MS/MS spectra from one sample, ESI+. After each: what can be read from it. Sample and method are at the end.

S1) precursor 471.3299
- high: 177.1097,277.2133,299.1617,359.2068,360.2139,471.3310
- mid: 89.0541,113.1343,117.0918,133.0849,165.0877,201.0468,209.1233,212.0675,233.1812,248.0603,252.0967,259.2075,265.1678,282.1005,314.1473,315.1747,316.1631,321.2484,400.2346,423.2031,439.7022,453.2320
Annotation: Tentative composition C26H47O7+. A better scan would help confirm this. RT 7.7 min.

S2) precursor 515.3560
- high: 133.0857,277.2142 [C18H29O2+],403.2310 [C20H35O8+],515.3522 [precursor]
- mid: 89.0603,121.0629 [C8H9O+],165.0958,177.1089,209.1153 [C12H17O3+],233.1866,234.1844,321.2417 [C20H33O3+],322.2418,343.2319,365.2560,403.1857,404.2360,405.2412,409.2962 [C24H41O5+],448.2362,512.3923
- low: 184.1667,243.1450,266.1656,347.1924,467.8018,478.7325,509.3579
Annotation: Ion C28H51O8+, likely [M+H]+ of C28H50O8; structure open. A better scan would help confirm this. RT 7.6 min.
Ranked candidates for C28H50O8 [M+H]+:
CC(C)(C)CC(C)(C)c1ccc(OCCOCCOCCOCCOCCOCCOCCO)cc1: 0.21
CCCCCCCCc1ccc(OCCOCCOCCOCCOCCOCCOCCO)cc1: 0.17
CCCCCC(C)(C)c1ccc(OCCOCCOCCOCCOCCOCCOCCO)cc1: 0.05
something else: 0.57

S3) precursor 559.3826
- high: 133.0820,177.1115 [C8H17O4+],447.2591 [C22H39O9+],559.3819 [precursor]
- mid: 89.0585 [C4H9O2+],134.0873,221.1372 [C10H21O5+],233.1878 [C16H25O+],277.2142 [C18H29O2+]
- low: 111.0886,131.0739,132.0239,136.0631,147.0791 [C10H11O+],165.0924,175.0896,175.1498,234.1978,235.1249,239.1848,247.0814 [C10H15O7+],265.1660 [C12H25O6+],278.2219,287.1183,303.2317 [C20H31O2+],321.2458,365.2615,447.1025
Annotation: Tentative composition C30H55O9+. RT 7.7 min.
Ranked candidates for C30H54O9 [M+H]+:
CCCCCCCCc1ccc(OCCOCCOCCOCCOCCOCCOCCOCCO)cc1: 0.15
Anapoe-X-114, CC(C)(C)CC(C)(C)c1ccc(OCCOCCOCCOCCOCCOCCOCCOCCO)cc1: 0.06
something else: 0.79

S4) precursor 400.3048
- high: 271.1527 [C14H23O5+],383.2775 [C22H39O5+ loss of NH3]
- mid: 121.0636 [C8H9O+],165.0896 [C10H13O2+],272.1568
- low: 89.0594,133.0845,147.0784,177.1123,183.1037,209.1161 [C12H17O3+],233.1889,273.1585,277.2154,384.2807,400.3023 [precursor]
Annotation: [M+NH4]+ of C22H38O5; best candidate, uncertain: Triton X-45(n=4), CC(C)(C)CC(C)(C)c1ccc(OCCOCCOCCOCCO)cc1. Likely class: Benzene and substituted derivatives. RT 7.5 min.
Ranked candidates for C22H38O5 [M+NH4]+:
Triton X-45(n=4), CC(C)(C)CC(C)(C)c1ccc(OCCOCCOCCOCCO)cc1: 0.69
CCCCCC(C)(C)c1ccc(OCCOCCOCCOCCO)cc1: 0.03
something else: 0.28

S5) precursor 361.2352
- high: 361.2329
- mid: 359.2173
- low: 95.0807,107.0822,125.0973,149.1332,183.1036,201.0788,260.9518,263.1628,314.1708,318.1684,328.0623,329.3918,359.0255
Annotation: Tentative composition C20H34NaO4+. A better scan would help confirm this. RT 7.9 min.

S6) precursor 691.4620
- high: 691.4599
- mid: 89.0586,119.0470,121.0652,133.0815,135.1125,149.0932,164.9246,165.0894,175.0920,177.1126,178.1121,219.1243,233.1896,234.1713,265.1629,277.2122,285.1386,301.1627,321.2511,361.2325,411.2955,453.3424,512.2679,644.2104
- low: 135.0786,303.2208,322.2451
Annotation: Tentative composition C36H67O12+. A better scan would help confirm this. RT 7.7 min.

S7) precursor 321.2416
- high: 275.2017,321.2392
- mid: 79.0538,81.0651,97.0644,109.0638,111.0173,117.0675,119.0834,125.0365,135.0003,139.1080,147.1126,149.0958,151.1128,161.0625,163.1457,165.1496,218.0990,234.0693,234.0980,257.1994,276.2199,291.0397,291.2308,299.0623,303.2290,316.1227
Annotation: The ion is C20H33O3+. RT 7.9 min.

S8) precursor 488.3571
- high: 471.3305 [C26H47O7+ loss of NH3],488.3572 [precursor]
- mid: 89.0590,121.0638 [C8H9O+],133.0840,177.1121,233.1882 [C16H25O+],277.2154,359.2052 [C18H31O7+],472.3339
- low: 147.0804 [C10H11O+],165.0902 [C10H13O2+],209.1172 [C12H17O3+],221.1365,234.1934,271.1523 [C14H23O5+],278.2158,321.2405,360.2073,473.3377
Annotation: Likely CC(C)(C)CC(C)(C)c1ccc(OCCOCCOCCOCCOCCOCCO)cc1 (C26H46O7, [M+NH4]+). Likely class: Benzene and substituted derivatives. RT 7.5 min.
Ranked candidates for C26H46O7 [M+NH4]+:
CC(C)(C)CC(C)(C)c1ccc(OCCOCCOCCOCCOCCOCCO)cc1: 0.77
something else: 0.23

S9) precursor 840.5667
- high: 840.5682 [precursor]
- mid: 133.0843 [C6H13O3+],233.1891 [C16H25O+],277.2141 [C18H29O2+]
- low: 87.0430 [C4H7O2+],89.0593 [C4H9O2+],117.0677,121.0651 [C8H9O+],122.0653,147.0788 [C10H11O+],149.0935,150.0644,163.1103 [C11H15O+],165.0884,175.0949 [C8H15O4+],177.1112 [C8H17O4+],199.0954 [C10H15O4+],221.1380 [C10H21O5+],234.1929,243.1145 [C19H15+],259.2048 [C18H27O+],278.2103 [C17H28NO2+],507.2666,523.2679 [C24H43O12+],611.3211 [C28H51O14+],823.5465,824.5477,825.5417
Annotation: Ion C42H82NO15+, likely [M+NH4]+ of C42H78O15; structure open. A better scan would help confirm this. RT 7.5 min.
Ranked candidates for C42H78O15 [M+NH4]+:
Triton X-100.14, CC(C)(C)CC(C)(C)c1ccc(OCCOCCOCCOCCOCCOCCOCCOCCOCCOCCOCCOCCOCCOCCO)cc1: 0.30
CCCCCCCCc1ccc(OCCOCCOCCOCCOCCOCCOCCOCCOCCOCCOCCOCCOCCOCCO)cc1: 0.09
something else: 0.61

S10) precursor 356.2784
- high: 227.1264 [C12H19O4+]
- mid: 121.0643 [C8H9O+],165.0880,228.1304
- low: 89.0597,113.1308 [C8H17+],139.0763 [C8H11O2+],209.1178,217.1479,233.1983,317.2041,339.2521,356.2744 [precursor]
Annotation: [M+NH4]+ of C20H34O4; best candidate, uncertain: CC(C)(C)CC(C)(C)c1ccc(OCCOCCOCCO)cc1. RT 7.5 min.
Ranked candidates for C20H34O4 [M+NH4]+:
CC(C)(C)CC(C)(C)c1ccc(OCCOCCOCCO)cc1: 0.52
CCCCCC(C)(C)c1ccc(OCCOCCOCCO)cc1: 0.06
something else: 0.42

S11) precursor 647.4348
- high: 233.1887 [C16H25O+],647.4321 [precursor]
- mid: 89.0582 [C4H9O2+],121.0648 [C8H9O+],133.0849 [C6H13O3+],165.0913 [C10H13O2+],177.1109 [C8H17O4+],221.1388 [C10H21O5+],277.2151 [C18H29O2+],297.1723,321.2413 [C20H33O3+],322.2479,535.3102 [C26H47O11+]
- low: 119.0866 [C9H11+],131.0704 [C6H11O3+],134.0871,175.0957 [C8H15O4+],259.1935,265.1664,266.1659,283.1851,327.2016 [C14H31O8+],353.2153 [C16H33O8+],447.1546,492.8893,536.3181,585.4018 [C32H57O9+ loss of C2H6O2],618.4050
Annotation: Tentative composition C34H63O11+. RT 7.7 min.
Ranked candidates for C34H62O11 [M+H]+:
CC(C)(C)c1ccc(OCCOCCOCCOCCOCCOCCOCCOCCOCCOCCO)c(C(C)(C)C)c1: 0.20
Oxtoxynol-10, CC(C)(C)CC(C)(C)c1ccc(OCCOCCOCCOCCOCCOCCOCCOCCOCCOCCO)cc1: 0.16
CCCCCCCCc1ccc(C(O)COCCOCCOCCOCCOCCOCCOCCOCCOCCO)cc1: 0.07
CCCCCCCCc1ccc(OCCOCCOCCOCCOCCOCCOCCOCCOCCOCCO)cc1: 0.05
CC(C)CCCCCc1ccc(OCCOCCOCCOCCOCCOCCOCCOCCOCCOCCO)cc1: 0.03
something else: 0.49

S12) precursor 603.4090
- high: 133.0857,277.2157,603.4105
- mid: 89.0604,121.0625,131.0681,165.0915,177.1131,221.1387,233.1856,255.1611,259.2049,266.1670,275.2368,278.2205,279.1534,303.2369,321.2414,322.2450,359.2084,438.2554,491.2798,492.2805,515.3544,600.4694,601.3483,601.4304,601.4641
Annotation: The ion is C32H59O10+. A better scan would help confirm this. RT 7.7 min.

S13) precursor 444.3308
- high: 315.1790 [C16H27O6+],427.3039 [C24H43O6+ loss of NH3],444.3306 [precursor]
- mid: 89.0571,121.0625,133.0852,165.0896 [C10H13O2+],233.1870 [C16H25O+],277.2145,316.1831,428.3102
- low: 87.0426,107.0696,113.1339,119.0478,149.1290,177.1102,187.0242,199.1296,209.1143,221.1380,271.1588,278.2165,321.2373,388.2424,392.0547,399.7502,429.3102
Annotation: Likely CC(C)(C)CC(C)(C)c1ccc(OCCOCCOCCOCCOCCO)cc1 (C24H42O6, [M+NH4]+). Likely class: Benzene and substituted derivatives. RT 7.6 min.
Ranked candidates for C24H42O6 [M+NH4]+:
CC(C)(C)CC(C)(C)c1ccc(OCCOCCOCCOCCOCCO)cc1: 0.73
CCCCCC(C)(C)c1ccc(OCCOCCOCCOCCOCCO)cc1: 0.05
something else: 0.22

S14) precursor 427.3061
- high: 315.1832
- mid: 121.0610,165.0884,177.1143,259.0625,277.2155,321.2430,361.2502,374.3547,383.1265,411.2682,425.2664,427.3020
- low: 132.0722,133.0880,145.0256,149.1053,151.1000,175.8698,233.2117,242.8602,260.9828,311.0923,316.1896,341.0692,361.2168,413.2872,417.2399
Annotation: The ion is C24H43O6+. A better scan would help confirm this. RT 7.9 min.

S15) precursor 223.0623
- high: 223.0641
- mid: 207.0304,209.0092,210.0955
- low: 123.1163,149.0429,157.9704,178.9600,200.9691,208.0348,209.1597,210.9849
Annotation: Likely siloxane background ion. A better scan would help confirm this. RT 8.0 min.

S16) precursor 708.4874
- high: 708.4884 [precursor]
- mid: 89.0591 [C4H9O2+],133.0847 [C6H13O3+],233.1877 [C16H25O+],277.2138 [C18H29O2+],691.4611 [C36H67O12+ loss of NH3]
- low: 87.0421,121.0638 [C8H9O+],131.0702 [C6H11O3+],147.0783,149.0941 [C10H13O+],163.1102 [C11H15O+],165.0902 [C10H13O2+],175.0987,177.1094,199.0904,209.1155 [C12H17O3+],221.1373 [C10H21O5+],234.1943,259.1993,278.2173,303.2297 [C20H31O2+],321.2410 [C20H33O3+],375.1990 [C18H31O8+],387.2175,579.3360 [C28H51O12+],692.4634,693.4757
Annotation: [M+NH4]+ of C36H66O12; best candidate, uncertain: Octoxynol-11, CC(C)(C)CC(C)(C)c1ccc(OCCOCCOCCOCCOCCOCCOCCOCCOCCOCCOCCO)cc1. RT 7.5 min.
Ranked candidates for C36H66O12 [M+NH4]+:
Octoxynol-11, CC(C)(C)CC(C)(C)c1ccc(OCCOCCOCCOCCOCCOCCOCCOCCOCCOCCOCCO)cc1: 0.52
CCCCCCCCc1ccc(OCCOCCOCCOCCOCCOCCOCCOCCOCCOCCOCCO)cc1: 0.11
something else: 0.37

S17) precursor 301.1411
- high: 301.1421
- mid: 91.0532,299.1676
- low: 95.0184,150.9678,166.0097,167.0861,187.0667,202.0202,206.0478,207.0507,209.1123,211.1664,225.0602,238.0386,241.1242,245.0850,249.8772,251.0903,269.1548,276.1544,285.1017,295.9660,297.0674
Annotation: Tentative composition C16H22NaO4+. A better scan would help confirm this. RT 7.8 min.

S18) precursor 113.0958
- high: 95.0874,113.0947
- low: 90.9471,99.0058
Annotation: Tentative composition C7H13O+. A better scan would help confirm this. RT 7.8 min.

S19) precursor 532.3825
- high: 515.3554 [C28H51O8+ loss of NH3],532.3826 [precursor]
- mid: 89.0590,133.0848,233.1882 [C16H25O+],277.2144 [C18H29O2+],403.2297 [C20H35O8+],516.3589
- low: 87.0429,121.0633 [C8H9O+],134.0878,147.0801 [C10H11O+],165.0895 [C10H13O2+],177.1106,209.1162 [C12H17O3+],221.1365,234.1927,278.2185,315.1800,321.2399,404.2353,517.3587
Annotation: Likely CC(C)(C)CC(C)(C)c1ccc(OCCOCCOCCOCCOCCOCCOCCO)cc1 (C28H50O8, [M+NH4]+). RT 7.5 min.
Ranked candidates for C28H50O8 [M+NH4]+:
CC(C)(C)CC(C)(C)c1ccc(OCCOCCOCCOCCOCCOCCOCCO)cc1: 0.76
CCCCCC(C)(C)c1ccc(OCCOCCOCCOCCOCCOCCOCCO)cc1: 0.04
something else: 0.20

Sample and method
Organism or sample type: Citrus sinensis
Acquired on: maXis 4G
Material: leaf
Extract: ethanol (100%)
Study: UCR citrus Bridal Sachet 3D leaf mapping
Tags: citrus, orange, HLB, greening, leaf
